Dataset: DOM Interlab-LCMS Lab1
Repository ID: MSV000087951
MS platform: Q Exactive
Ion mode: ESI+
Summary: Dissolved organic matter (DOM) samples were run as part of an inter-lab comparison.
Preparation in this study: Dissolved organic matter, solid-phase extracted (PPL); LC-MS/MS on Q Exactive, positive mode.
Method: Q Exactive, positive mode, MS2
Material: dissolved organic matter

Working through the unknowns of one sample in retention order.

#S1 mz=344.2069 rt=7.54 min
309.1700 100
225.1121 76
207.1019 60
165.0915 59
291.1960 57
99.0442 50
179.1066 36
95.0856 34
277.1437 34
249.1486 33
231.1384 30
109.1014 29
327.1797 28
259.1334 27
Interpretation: Tentative composition C17H30NO6+. The call may need more than this one scan.
Fragment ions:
95.0856 = C7H11+
99.0442 = C5H7O2+
109.1014 = C8H13+
165.0915 = C10H13O2+
179.1066 = C11H15O2+
225.1121 = C12H17O4+
231.1384 = C15H19O2+
249.1486 = C15H21O3+ loss of C2H9NO3
259.1334 = C16H19O3+ loss of CH11NO3
277.1437 = C16H21O4+ loss of CH9NO2
309.1700 = C17H25O5+ loss of H2O + NH3
327.1797 = C17H27O6+ loss of NH3

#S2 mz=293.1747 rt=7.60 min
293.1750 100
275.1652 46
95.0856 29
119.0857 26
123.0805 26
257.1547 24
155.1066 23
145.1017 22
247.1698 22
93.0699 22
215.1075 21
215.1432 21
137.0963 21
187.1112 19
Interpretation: Tentative composition C17H25O4+. A better scan would help confirm this.
Fragment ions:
93.0699 = C7H9+
95.0856 = C7H11+
119.0857 = C9H11+
123.0805 = C8H11O+
137.0963 = C9H13O+
145.1017 = C11H13+
155.1066 = C9H15O2+
187.1112 = C13H15O+
215.1075 = C14H15O2+ loss of C3H10O2
215.1432 = C15H19O+ loss of C2H6O3
247.1698 = C16H23O2+ loss of CH2O2
257.1547 = C17H21O2+ loss of 2 H2O
275.1652 = C17H23O3+ loss of H2O
293.1750 = C17H25O4+ precursor

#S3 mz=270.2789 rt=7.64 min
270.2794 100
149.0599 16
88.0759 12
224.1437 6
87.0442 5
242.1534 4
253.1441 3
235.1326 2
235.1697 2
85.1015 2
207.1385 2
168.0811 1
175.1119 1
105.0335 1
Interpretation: By mass alone: 88.0759 C4H10NO+, 85.1015 C6H13+. No formula scored well. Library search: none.

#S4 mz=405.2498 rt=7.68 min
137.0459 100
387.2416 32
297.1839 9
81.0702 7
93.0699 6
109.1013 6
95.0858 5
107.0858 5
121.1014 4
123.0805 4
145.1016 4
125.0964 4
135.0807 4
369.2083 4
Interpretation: Ion C21H33N4O4+, likely [M+H]+ of C21H32N4O4; structure open. A better scan would help confirm this.
Fragment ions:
81.0702 = C6H9+
93.0699 = C7H9+
95.0858 = C7H11+
107.0858 = C8H11+
109.1013 = C8H13+
123.0805 = C8H11O+
137.0459 = C5H5N4O+
145.1016 = C11H13+

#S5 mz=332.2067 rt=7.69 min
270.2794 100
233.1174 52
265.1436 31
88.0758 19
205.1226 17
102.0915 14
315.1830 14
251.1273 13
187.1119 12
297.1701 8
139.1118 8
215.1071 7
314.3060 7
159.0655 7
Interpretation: Ion C16H30NO6+, likely [M+NH4]+ of C16H26O6; structure open.
Fragment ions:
139.1118 = C9H15O+
159.0655 = C7H11O4+
187.1119 = C13H15O+
205.1226 = C13H17O2+
215.1071 = C14H15O2+
233.1174 = C14H17O3+ loss of C2H13NO3
251.1273 = C14H19O4+ loss of C2H11NO2
265.1436 = C15H21O4+ loss of CH9NO2
297.1701 = C16H25O5+ loss of H2O + NH3

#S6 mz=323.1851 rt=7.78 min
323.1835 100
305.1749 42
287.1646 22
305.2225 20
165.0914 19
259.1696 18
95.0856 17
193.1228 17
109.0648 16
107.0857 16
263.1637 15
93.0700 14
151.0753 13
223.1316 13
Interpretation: Precursor loses H2O to 305.1749, 2 H2O to 287.1646, C2H4O2 to 263.1637, CH2O2 + H2O to 259.1696. By mass alone: 165.0914 C10H13O2+, 109.0648 C7H9O+, 107.0857 C8H11+, 95.0856 C7H11+, 93.0700 C7H9+. No formula scored well. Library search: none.

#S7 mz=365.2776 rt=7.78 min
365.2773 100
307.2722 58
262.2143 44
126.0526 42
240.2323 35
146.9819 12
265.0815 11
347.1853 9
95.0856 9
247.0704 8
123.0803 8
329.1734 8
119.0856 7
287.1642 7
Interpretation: Tentatively Lauramidopropyl betaine, CCCCCCCCCCCC(=O)NCCC[N+](C)(C)CC(=O)[O-] or a related isomer (C19H38N2O3, [M+Na]+). The call may need more than this one scan.
Possible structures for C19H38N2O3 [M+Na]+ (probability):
63% Lauramidopropyl betaine, CCCCCCCCCCCC(=O)NCCC[N+](C)(C)CC(=O)[O-]
37% not listed
Fragment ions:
95.0856 = C7H11+
119.0856 = C9H11+
123.0803 = C8H11O+
126.0526 = C4H9NNaO2+
240.2323 = C15H30NO+
262.2143 = C15H29NNaO+
307.2722 = C17H36N2NaO+ loss of C2H2O2
365.2773 = C19H38N2NaO3+ precursor

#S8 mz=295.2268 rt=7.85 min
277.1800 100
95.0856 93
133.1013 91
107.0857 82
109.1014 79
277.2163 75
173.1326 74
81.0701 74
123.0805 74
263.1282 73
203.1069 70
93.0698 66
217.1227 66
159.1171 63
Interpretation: Composition C18H31O3+; not identified further.
Fragment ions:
81.0701 = C6H9+
93.0698 = C7H9+
95.0856 = C7H11+
107.0857 = C8H11+
109.1014 = C8H13+
123.0805 = C8H11O+
133.1013 = C10H13+
159.1171 = C12H15+
277.2163 = C18H29O2+ loss of H2O

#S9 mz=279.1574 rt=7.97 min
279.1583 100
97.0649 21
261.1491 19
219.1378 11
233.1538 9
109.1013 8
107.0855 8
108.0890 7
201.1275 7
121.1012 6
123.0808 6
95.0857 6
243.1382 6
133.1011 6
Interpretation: By mass alone: 133.1011 C10H13+, 123.0808 C8H11O+, 109.1013 C8H13+, 107.0855 C8H11+, 97.0649 C6H9O+, 95.0857 C7H11+. No formula scored well. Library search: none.

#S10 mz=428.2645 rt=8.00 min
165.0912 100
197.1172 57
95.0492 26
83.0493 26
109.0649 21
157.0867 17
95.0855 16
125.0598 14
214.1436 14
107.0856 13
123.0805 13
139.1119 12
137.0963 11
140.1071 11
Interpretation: Ion C22H38NO7+, likely [M+H]+ of C22H37NO7; structure open.
Fragment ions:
83.0493 = C5H7O+
95.0492 = C6H7O+
95.0855 = C7H11+
107.0856 = C8H11+
109.0649 = C7H9O+
123.0805 = C8H11O+
125.0598 = C7H9O2+
137.0963 = C9H13O+
139.1119 = C9H15O+
140.1071 = C8H14NO+
157.0867 = C8H13O3+
165.0912 = C10H13O2+
197.1172 = C11H17O3+
214.1436 = C11H20NO3+

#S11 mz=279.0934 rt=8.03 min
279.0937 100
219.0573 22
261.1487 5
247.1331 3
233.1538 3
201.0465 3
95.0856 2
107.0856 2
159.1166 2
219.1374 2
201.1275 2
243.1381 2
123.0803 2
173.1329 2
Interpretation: Composition C18H16OP+; not identified further.

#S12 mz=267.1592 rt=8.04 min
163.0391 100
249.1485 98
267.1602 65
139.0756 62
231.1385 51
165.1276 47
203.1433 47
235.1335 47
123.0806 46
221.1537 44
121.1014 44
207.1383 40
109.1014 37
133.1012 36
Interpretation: Composition C15H23O4+; not identified further.
Fragment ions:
109.1014 = C8H13+
123.0806 = C8H11O+
133.1012 = C10H13+
139.0756 = C8H11O2+
165.1276 = C11H17O+
203.1433 = C14H19O+ loss of CH2O2 + H2O
207.1383 = C13H19O2+ loss of C2H4O2
221.1537 = C14H21O2+ loss of CH2O2
231.1385 = C15H19O2+ loss of 2 H2O
235.1335 = C14H19O3+ loss of CH4O
249.1485 = C15H21O3+ loss of H2O
267.1602 = C15H23O4+ precursor

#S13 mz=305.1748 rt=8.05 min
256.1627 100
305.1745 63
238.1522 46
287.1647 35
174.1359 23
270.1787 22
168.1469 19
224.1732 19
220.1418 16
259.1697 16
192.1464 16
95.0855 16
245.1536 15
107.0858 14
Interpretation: Tentative composition C18H25O4+. Much of the strong signal is not assigned to this ion.

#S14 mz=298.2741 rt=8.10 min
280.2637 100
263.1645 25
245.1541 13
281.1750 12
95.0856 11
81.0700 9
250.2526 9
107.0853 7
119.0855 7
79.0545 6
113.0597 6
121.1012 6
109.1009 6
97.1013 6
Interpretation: Ion C18H36NO2+, likely [M+H]+ of C18H35NO2; structure open.
Fragment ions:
79.0545 = C6H7+
81.0700 = C6H9+
95.0856 = C7H11+
97.1013 = C7H13+
107.0853 = C8H11+
109.1009 = C8H13+
113.0597 = C6H9O2+
119.0855 = C9H11+
250.2526 = C17H32N+ loss of CH4O2
280.2637 = C18H34NO+ loss of H2O

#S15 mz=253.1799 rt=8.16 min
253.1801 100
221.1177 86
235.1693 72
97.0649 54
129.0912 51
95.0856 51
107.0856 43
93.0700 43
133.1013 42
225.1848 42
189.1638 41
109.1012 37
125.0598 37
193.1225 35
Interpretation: Composition C15H25O3+; not identified further.
Fragment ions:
93.0700 = C7H9+
95.0856 = C7H11+
97.0649 = C6H9O+
107.0856 = C8H11+
109.1012 = C8H13+
125.0598 = C7H9O2+
129.0912 = C7H13O2+
133.1013 = C10H13+
189.1638 = C14H21+ loss of CH2O2 + H2O
193.1225 = C12H17O2+ loss of C3H8O
225.1848 = C14H25O2+ loss of CO
235.1693 = C15H23O2+ loss of H2O
253.1801 = C15H25O3+ precursor

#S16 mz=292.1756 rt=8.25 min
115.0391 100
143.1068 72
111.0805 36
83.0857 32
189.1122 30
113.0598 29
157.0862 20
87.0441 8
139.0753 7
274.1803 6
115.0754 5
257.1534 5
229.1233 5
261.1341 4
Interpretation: Ion C13H26NO6+, likely [M+NH4]+ of C13H22O6; structure open.
Fragment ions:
83.0857 = C6H11+
87.0441 = C4H7O2+
111.0805 = C7H11O+
113.0598 = C6H9O2+
115.0391 = C5H7O3+
115.0754 = C6H11O2+
139.0753 = C8H11O2+
143.1068 = C8H15O2+
157.0862 = C8H13O3+
189.1122 = C9H17O4+
261.1341 = C12H21O6+ loss of CH5N

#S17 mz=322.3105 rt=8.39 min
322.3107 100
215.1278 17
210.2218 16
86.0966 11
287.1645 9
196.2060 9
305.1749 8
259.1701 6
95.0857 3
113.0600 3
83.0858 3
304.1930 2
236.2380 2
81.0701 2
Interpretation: Tentative composition C21H40NO+. A better scan would help confirm this.
Fragment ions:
81.0701 = C6H9+
83.0858 = C6H11+
86.0966 = C5H12N+
95.0857 = C7H11+
196.2060 = C13H26N+
210.2218 = C14H28N+
236.2380 = C16H30N+ loss of C5H10O
322.3107 = C21H40NO+ precursor

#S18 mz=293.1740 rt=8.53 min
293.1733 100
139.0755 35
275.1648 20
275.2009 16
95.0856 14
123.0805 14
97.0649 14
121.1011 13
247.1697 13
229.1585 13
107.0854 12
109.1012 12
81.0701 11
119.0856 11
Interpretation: Composition C17H25O4+; not identified further. A better scan would help confirm this.
Fragment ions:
81.0701 = C6H9+
95.0856 = C7H11+
97.0649 = C6H9O+
107.0854 = C8H11+
109.1012 = C8H13+
119.0856 = C9H11+
123.0805 = C8H11O+
139.0755 = C8H11O2+
229.1585 = C16H21O+ loss of CH2O2 + H2O
247.1697 = C16H23O2+ loss of CH2O2
275.1648 = C17H23O3+ loss of H2O
293.1733 = C17H25O4+ precursor

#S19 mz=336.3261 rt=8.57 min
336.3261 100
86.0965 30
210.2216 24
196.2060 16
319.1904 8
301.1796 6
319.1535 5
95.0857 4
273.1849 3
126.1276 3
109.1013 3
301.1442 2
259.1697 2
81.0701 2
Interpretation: Ion C22H42NO+, likely [M+H]+ of C22H41NO; structure open.
Fragment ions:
81.0701 = C6H9+
86.0965 = C5H12N+
95.0857 = C7H11+
109.1013 = C8H13+
126.1276 = C8H16N+
196.2060 = C13H26N+
210.2216 = C14H28N+
336.3261 = C22H42NO+ precursor

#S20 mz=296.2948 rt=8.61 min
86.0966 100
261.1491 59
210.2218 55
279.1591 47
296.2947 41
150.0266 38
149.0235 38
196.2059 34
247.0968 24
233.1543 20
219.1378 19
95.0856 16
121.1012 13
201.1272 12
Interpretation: Tentative composition C19H38NO+.

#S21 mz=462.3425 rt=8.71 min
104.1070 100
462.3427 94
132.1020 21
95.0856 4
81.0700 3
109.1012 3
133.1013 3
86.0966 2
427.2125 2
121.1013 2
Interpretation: Tentatively LDGCC 14:0, CCCCCCCCCCCCCC(=O)OCC(O)COC(OCC[N+](C)(C)C)C(=O)[O-] or a related isomer (C24H47NO7, [M+H]+).
Possible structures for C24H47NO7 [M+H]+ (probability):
43% LDGCC 14:0, CCCCCCCCCCCCCC(=O)OCC(O)COC(OCC[N+](C)(C)C)C(=O)[O-]
57% not listed
Fragment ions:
104.1070 = C5H14NO+
132.1020 = C6H14NO2+
462.3427 = C24H48NO7+ precursor

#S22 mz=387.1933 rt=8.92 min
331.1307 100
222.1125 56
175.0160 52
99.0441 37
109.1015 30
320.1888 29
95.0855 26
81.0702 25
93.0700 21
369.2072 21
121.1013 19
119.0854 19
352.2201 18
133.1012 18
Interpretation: Precursor loses C4H8 to 331.1307. By mass alone: 133.1012 C10H13+, 119.0854 C9H11+, 109.1015 C8H13+, 99.0441 C5H7O2+, 95.0855 C7H11+, 93.0700 C7H9+, 81.0702 C6H9+. No formula scored well. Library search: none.

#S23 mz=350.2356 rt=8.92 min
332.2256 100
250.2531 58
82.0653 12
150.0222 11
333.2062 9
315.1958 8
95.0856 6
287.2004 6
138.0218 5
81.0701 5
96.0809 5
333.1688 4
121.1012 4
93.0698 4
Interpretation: Ion C17H36NO4S+, likely [M+H]+ of C17H35NO4S; structure open.
Fragment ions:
81.0701 = C6H9+
82.0653 = C5H8N+
93.0698 = C7H9+
95.0856 = C7H11+
96.0809 = C6H10N+
138.0218 = C3H8NO3S+
150.0222 = C4H8NO3S+
250.2531 = C17H32N+ loss of H4O4S
332.2256 = C17H34NO3S+ loss of H2O

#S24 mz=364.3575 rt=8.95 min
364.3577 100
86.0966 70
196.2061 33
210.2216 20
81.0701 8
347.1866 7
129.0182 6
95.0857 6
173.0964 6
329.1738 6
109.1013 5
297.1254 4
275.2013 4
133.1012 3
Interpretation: Tentative composition C24H46NO+.
Fragment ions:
81.0701 = C6H9+
86.0966 = C5H12N+
95.0857 = C7H11+
109.1013 = C8H13+
133.1012 = C10H13+
196.2061 = C13H26N+
210.2216 = C14H28N+
364.3577 = C24H46NO+ precursor

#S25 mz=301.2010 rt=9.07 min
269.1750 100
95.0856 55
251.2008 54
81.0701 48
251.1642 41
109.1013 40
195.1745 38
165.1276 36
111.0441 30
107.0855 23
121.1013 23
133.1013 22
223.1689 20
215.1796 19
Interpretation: Ion C16H29O5+, likely [M+H]+ of C16H28O5; structure open.
Fragment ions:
81.0701 = C6H9+
95.0856 = C7H11+
107.0855 = C8H11+
109.1013 = C8H13+
111.0441 = C6H7O2+
133.1013 = C10H13+
165.1276 = C11H17O+
195.1745 = C13H23O+
223.1689 = C14H23O2+ loss of C2H6O3
251.1642 = C15H23O3+ loss of CH6O2
269.1750 = C15H25O4+ loss of CH4O

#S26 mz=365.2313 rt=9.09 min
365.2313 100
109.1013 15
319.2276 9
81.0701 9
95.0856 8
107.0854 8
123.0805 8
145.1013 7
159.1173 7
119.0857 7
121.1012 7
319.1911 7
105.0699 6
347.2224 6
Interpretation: Candidate ion formulas, none certain: C21H33O5+ (91% of fragment height). Assuming C21H33O5+: fragments: 347.2224 C21H31O4+, 319.2276 C20H31O3+, 319.1911 C19H27O4+, 159.1173 C12H15+, 145.1013 C11H13+, 123.0805 C8H11O+, 119.0857 C9H11+, 109.1013 C8H13+, 107.0854 C8H11+, 105.0699 C8H9+, 95.0856 C7H11+, 81.0701 C6H9+. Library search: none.

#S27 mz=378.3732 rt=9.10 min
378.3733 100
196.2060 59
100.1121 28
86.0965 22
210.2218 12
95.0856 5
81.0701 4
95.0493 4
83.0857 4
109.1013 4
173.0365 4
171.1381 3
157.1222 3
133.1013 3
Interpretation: Tentative composition C25H48NO+.
Fragment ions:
81.0701 = C6H9+
83.0857 = C6H11+
86.0965 = C5H12N+
95.0493 = C6H7O+
95.0856 = C7H11+
100.1121 = C6H14N+
109.1013 = C8H13+
133.1013 = C10H13+
196.2060 = C13H26N+
210.2218 = C14H28N+
378.3733 = C25H48NO+ precursor

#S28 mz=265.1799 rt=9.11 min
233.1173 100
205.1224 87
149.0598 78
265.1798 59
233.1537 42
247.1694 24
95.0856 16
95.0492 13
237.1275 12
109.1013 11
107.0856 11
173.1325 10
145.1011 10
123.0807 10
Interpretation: Ion C16H25O3+, likely [M+H]+ of C16H24O3; structure open.
Fragment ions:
95.0492 = C6H7O+
95.0856 = C7H11+
107.0856 = C8H11+
109.1013 = C8H13+
123.0807 = C8H11O+
145.1011 = C11H13+
149.0598 = C9H9O2+
173.1325 = C13H17+ loss of C3H8O3
205.1224 = C13H17O2+ loss of C3H8O
233.1537 = C15H21O2+ loss of CH4O
247.1694 = C16H23O2+ loss of H2O
265.1798 = C16H25O3+ precursor

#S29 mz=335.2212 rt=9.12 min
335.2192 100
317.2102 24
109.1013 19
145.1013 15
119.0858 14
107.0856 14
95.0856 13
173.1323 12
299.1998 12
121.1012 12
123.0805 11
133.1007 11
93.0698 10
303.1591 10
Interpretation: Precursor loses H2O to 317.2102, 2 H2O to 299.1998. By mass alone: 173.1323 C13H17+, 145.1013 C11H13+, 123.0805 C8H11O+, 119.0858 C9H11+, 109.1013 C8H13+, 107.0856 C8H11+, 95.0856 C7H11+, 93.0698 C7H9+. No formula scored well. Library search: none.
